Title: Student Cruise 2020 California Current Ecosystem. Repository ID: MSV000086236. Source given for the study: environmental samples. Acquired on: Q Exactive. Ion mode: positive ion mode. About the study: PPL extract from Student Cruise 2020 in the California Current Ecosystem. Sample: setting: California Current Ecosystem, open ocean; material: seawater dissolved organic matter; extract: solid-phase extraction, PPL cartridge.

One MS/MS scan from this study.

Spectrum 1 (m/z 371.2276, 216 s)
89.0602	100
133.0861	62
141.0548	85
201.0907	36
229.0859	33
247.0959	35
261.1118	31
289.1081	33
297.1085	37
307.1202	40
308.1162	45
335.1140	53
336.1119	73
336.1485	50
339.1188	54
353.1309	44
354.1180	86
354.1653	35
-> [M+H]+ of C16H34O9; probably Octaethylene glycol, OCCOCCOCCOCCOCCOCCOCCOCCO or a near isomer. Some main peaks are unassigned, so the spectrum may be mixed.
